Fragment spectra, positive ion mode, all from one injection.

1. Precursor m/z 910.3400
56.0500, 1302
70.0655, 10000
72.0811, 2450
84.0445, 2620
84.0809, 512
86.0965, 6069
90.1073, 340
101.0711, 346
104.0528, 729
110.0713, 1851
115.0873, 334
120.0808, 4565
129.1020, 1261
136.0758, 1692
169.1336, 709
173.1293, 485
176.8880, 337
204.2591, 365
By mass alone: 169.1336 C9H17N2O+, 136.0758 C8H10NO+, 120.0808 C8H10N+, 110.0713 C5H8N3+, 86.0965 C5H12N+, 84.0809 C5H10N+, 84.0445 C4H6NO+, 72.0811 C4H10N+, 70.0655 C4H8N+, 56.0500 C3H6N+. No formula scored well. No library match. Observed at 4.4 min.

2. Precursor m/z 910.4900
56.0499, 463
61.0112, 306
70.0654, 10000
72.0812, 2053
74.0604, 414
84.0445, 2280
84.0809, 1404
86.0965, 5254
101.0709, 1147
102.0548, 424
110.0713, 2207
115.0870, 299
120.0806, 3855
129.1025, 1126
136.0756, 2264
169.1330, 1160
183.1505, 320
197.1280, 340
By mass alone: 136.0756 C8H10NO+, 129.1025 C6H13N2O+, 120.0806 C8H10N+, 110.0713 C5H8N3+, 101.0709 C4H9N2O+, 86.0965 C5H12N+, 84.0809 C5H10N+, 84.0445 C4H6NO+, 72.0812 C4H10N+, 70.0654 C4H8N+. No formula scored well. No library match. Observed at 4.5 min.

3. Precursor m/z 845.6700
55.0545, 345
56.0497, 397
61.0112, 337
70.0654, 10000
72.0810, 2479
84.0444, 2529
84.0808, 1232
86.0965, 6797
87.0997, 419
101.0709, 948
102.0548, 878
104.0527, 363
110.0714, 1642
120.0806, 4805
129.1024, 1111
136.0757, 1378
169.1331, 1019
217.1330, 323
By mass alone: 136.0757 C8H10NO+, 129.1024 C6H13N2O+, 120.0806 C8H10N+, 110.0714 C5H8N3+, 102.0548 C4H8NO2+, 101.0709 C4H9N2O+, 86.0965 C5H12N+, 84.0808 C5H10N+, 84.0444 C4H6NO+, 72.0810 C4H10N+, 70.0654 C4H8N+. No formula scored well. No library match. Observed at 4.7 min.

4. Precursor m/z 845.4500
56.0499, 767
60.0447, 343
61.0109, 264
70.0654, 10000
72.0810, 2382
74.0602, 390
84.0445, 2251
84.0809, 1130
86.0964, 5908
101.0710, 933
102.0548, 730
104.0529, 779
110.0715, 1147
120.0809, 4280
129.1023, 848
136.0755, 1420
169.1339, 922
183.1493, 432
By mass alone: 169.1339 C9H17N2O+, 129.1023 C6H13N2O+, 120.0809 C8H10N+, 102.0548 C4H8NO2+, 101.0710 C4H9N2O+, 86.0964 C5H12N+, 84.0809 C5H10N+, 84.0445 C4H6NO+, 72.0810 C4H10N+, 70.0654 C4H8N+, 56.0499 C3H6N+. No formula scored well. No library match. Observed at 4.7 min.

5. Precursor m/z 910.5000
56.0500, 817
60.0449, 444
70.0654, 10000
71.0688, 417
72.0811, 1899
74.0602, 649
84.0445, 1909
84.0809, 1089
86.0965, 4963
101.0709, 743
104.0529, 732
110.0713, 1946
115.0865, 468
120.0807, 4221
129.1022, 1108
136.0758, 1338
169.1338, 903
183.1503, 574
By mass alone: 169.1338 C9H17N2O+, 136.0758 C8H10NO+, 129.1022 C6H13N2O+, 120.0807 C8H10N+, 110.0713 C5H8N3+, 101.0709 C4H9N2O+, 86.0965 C5H12N+, 84.0809 C5H10N+, 84.0445 C4H6NO+, 74.0602 C3H8NO+, 72.0811 C4H10N+, 70.0654 C4H8N+, 56.0500 C3H6N+. No formula scored well. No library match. Observed at 5.2 min.

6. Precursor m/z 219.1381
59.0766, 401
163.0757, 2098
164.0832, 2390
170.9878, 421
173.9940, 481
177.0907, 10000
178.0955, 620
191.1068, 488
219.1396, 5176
Mass differences fit C3H6 to 177.0907, C4H8 to 163.0757. Formula candidates: C14H19O2+ 0.86. If C14H19O2+: assigned ions: 191.1068 C12H15O2+, 177.0907 C11H13O2+, 163.0757 C10H11O2+. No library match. Observed at 5.3 min.

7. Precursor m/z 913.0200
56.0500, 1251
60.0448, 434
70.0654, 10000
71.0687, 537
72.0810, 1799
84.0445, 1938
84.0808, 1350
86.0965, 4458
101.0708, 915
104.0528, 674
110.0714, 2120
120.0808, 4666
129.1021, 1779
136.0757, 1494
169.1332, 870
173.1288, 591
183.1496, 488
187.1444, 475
By mass alone: 173.1288 C8H17N2O2+, 136.0757 C8H10NO+, 129.1021 C6H13N2O+, 120.0808 C8H10N+, 110.0714 C5H8N3+, 101.0708 C4H9N2O+, 86.0965 C5H12N+, 84.0808 C5H10N+, 84.0445 C4H6NO+, 72.0810 C4H10N+, 70.0654 C4H8N+, 56.0500 C3H6N+. No formula scored well. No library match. Observed at 5.8 min.

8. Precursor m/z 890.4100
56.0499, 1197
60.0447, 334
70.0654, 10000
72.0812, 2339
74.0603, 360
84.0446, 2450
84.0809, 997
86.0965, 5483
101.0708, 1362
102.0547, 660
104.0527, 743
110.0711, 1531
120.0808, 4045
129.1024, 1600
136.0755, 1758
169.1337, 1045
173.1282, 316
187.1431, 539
By mass alone: 169.1337 C9H17N2O+, 129.1024 C6H13N2O+, 120.0808 C8H10N+, 110.0711 C5H8N3+, 102.0547 C4H8NO2+, 101.0708 C4H9N2O+, 86.0965 C5H12N+, 84.0809 C5H10N+, 84.0446 C4H6NO+, 72.0812 C4H10N+, 70.0654 C4H8N+, 56.0499 C3H6N+. No formula scored well. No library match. Observed at 5.8 min.

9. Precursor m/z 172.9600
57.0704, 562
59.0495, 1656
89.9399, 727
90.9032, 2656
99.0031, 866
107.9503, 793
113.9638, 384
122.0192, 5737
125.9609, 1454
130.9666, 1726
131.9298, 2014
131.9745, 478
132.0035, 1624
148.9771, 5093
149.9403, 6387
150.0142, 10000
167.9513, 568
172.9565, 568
Reads as inorganic or metal-containing ion. Estimated probability 0.80. Observed at 5.9 min.

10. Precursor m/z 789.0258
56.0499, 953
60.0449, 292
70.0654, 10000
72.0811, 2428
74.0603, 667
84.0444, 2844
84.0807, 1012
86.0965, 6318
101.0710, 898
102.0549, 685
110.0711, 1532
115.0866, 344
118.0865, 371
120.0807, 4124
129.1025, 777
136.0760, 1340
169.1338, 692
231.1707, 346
By mass alone: 169.1338 C9H17N2O+, 136.0760 C8H10NO+, 129.1025 C6H13N2O+, 120.0807 C8H10N+, 110.0711 C5H8N3+, 102.0549 C4H8NO2+, 101.0710 C4H9N2O+, 86.0965 C5H12N+, 84.0807 C5H10N+, 84.0444 C4H6NO+, 74.0603 C3H8NO+, 72.0811 C4H10N+, 70.0654 C4H8N+, 56.0499 C3H6N+. No formula scored well. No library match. Observed at 5.9 min.

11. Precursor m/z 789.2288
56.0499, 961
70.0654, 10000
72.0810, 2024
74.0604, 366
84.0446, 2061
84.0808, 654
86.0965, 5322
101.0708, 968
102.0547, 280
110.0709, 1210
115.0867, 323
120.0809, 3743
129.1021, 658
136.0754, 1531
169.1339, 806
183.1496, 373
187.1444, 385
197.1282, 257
By mass alone: 169.1339 C9H17N2O+, 129.1021 C6H13N2O+, 120.0809 C8H10N+, 110.0709 C5H8N3+, 101.0708 C4H9N2O+, 86.0965 C5H12N+, 84.0808 C5H10N+, 84.0446 C4H6NO+, 72.0810 C4H10N+, 70.0654 C4H8N+, 56.0499 C3H6N+. No formula scored well. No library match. Observed at 5.9 min.

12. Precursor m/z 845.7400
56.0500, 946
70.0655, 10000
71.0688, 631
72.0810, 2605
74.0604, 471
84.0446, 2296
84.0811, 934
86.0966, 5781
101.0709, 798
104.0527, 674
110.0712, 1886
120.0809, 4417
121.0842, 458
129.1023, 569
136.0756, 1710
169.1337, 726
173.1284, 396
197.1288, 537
By mass alone: 169.1337 C9H17N2O+, 136.0756 C8H10NO+, 129.1023 C6H13N2O+, 120.0809 C8H10N+, 110.0712 C5H8N3+, 101.0709 C4H9N2O+, 86.0966 C5H12N+, 84.0811 C5H10N+, 84.0446 C4H6NO+, 72.0810 C4H10N+, 70.0655 C4H8N+, 56.0500 C3H6N+. No formula scored well. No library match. Observed at 6.2 min.

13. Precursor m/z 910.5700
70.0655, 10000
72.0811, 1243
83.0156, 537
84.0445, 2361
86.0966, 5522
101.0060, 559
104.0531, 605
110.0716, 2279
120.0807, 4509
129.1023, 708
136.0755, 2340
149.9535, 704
By mass alone: 136.0755 C8H10NO+, 129.1023 C6H13N2O+, 120.0807 C8H10N+, 86.0966 C5H12N+, 84.0445 C4H6NO+, 72.0811 C4H10N+, 70.0655 C4H8N+. No formula scored well. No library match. Observed at 6.9 min.

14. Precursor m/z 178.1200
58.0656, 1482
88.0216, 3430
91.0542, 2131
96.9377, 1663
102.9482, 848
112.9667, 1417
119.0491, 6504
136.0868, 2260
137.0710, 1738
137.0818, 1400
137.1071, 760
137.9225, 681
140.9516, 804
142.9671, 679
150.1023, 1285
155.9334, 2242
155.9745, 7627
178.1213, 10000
C11H16NO+; most likely C11H15NO as [M+H]+. No structure assigned. Observed at 8.1 min.

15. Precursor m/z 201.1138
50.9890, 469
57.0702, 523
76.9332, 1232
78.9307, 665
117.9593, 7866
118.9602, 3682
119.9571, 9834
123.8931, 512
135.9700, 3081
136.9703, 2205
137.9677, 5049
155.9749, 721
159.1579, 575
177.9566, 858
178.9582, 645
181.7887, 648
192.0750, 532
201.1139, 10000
Reads as inorganic or metal-containing ion. Estimated probability 0.80. Observed at 8.1 min.

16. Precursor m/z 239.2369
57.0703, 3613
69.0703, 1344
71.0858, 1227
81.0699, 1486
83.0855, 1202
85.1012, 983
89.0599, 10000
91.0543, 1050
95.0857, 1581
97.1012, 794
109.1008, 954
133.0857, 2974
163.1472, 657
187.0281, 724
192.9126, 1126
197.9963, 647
Ion formula probably C16H31O+. This ion alone may not settle the call. Much of the strong signal is not assigned to this ion. Observed at 8.4 min.

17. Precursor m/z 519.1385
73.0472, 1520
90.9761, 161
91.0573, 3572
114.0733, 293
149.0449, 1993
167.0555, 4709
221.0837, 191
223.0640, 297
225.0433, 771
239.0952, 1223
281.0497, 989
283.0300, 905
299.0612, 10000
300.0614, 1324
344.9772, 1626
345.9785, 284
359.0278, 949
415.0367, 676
Reads as siloxane background ion. Estimated probability 0.95. Observed at 9.4 min.

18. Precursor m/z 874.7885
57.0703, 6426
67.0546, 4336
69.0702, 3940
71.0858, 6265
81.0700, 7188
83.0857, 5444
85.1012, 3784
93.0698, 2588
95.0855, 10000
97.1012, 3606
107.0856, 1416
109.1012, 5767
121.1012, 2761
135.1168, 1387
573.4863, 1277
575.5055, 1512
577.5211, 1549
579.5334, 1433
Ion formula probably C55H104NO6+. Observed at 10.0 min.
Peaks: m/z 579.5334 C37H71O4+ | m/z 577.5211 C37H69O4+ | m/z 575.5055 C37H67O4+ | m/z 573.4863 C37H65O4+ | m/z 135.1168 C10H15+ | m/z 121.1012 C9H13+ | m/z 109.1012 C8H13+ | m/z 107.0856 C8H11+ | m/z 97.1012 C7H13+ | m/z 95.0855 C7H11+ | m/z 93.0698 C7H9+ | m/z 85.1012 C6H13+ | m/z 83.0857 C6H11+ | m/z 81.0700 C6H9+ | m/z 71.0858 C5H11+ | m/z 69.0702 C5H9+ | m/z 67.0546 C5H7+ | m/z 57.0703 C4H9+

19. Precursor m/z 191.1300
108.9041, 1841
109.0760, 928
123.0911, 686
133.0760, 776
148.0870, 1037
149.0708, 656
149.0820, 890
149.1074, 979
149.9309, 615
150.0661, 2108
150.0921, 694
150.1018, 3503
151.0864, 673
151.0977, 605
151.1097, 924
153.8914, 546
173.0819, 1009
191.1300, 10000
Ion formula probably C10H15N4+. This spectrum alone may not be enough to confirm it. Estimated probability 0.76. Observed at 11.6 min.
Peaks: m/z 191.1300 precursor | m/z 151.1097 C8H13N3+• | m/z 151.0977 C7H11N4+ loss of C3H4 | m/z 150.1018 C8H12N3+ loss of C2H3N | m/z 149.1074 C9H13N2+ loss of CH2N2 | m/z 149.0820 C7H9N4+ loss of C3H6 | m/z 148.0870 C8H10N3+ loss of C2H5N | m/z 133.0760 C8H9N2+ loss of C2H6N2 | m/z 123.0911 C7H11N2+ loss of C3H4N2 | m/z 109.0760 C6H9N2+ loss of C4H6N2

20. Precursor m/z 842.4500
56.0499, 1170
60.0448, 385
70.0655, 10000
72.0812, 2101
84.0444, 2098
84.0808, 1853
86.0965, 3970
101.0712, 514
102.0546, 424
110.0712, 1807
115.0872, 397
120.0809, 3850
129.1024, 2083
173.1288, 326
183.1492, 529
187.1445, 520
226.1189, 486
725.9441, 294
By mass alone: 129.1024 C6H13N2O+, 120.0809 C8H10N+, 110.0712 C5H8N3+, 101.0712 C4H9N2O+, 86.0965 C5H12N+, 84.0808 C5H10N+, 84.0444 C4H6NO+, 72.0812 C4H10N+, 70.0655 C4H8N+, 56.0499 C3H6N+. No formula scored well. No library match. Observed at 12.1 min.

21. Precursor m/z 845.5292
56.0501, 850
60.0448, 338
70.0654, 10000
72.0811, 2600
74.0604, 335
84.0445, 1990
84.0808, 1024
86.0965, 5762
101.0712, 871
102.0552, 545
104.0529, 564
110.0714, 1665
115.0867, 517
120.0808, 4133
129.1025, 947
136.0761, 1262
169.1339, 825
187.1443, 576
By mass alone: 169.1339 C9H17N2O+, 136.0761 C8H10NO+, 129.1025 C6H13N2O+, 120.0808 C8H10N+, 115.0867 C5H11N2O+, 110.0714 C5H8N3+, 102.0552 C4H8NO2+, 101.0712 C4H9N2O+, 86.0965 C5H12N+, 84.0808 C5H10N+, 84.0445 C4H6NO+, 72.0811 C4H10N+, 70.0654 C4H8N+, 56.0501 C3H6N+. No formula scored well. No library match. Observed at 12.2 min.

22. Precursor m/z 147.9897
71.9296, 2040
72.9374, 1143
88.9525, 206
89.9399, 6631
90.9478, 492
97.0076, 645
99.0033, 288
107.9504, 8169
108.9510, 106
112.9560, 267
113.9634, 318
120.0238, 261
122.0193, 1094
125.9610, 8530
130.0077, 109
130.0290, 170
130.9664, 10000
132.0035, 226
Reads as inorganic or metal-containing ion. Estimated probability 0.80. Observed at 12.4 min.

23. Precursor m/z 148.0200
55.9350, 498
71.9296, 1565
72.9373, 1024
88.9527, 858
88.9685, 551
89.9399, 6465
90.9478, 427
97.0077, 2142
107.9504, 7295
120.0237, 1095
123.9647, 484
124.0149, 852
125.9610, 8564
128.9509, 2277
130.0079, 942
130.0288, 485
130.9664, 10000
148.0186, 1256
Reads as inorganic or metal-containing ion. Estimated probability 0.80. Observed at 12.5 min.

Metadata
Acquired on: Q Exactive
Method: C18 RP-UHPLC positive, Q Exactive
Run type: blank
Project: cheese cultures - Jan 2018
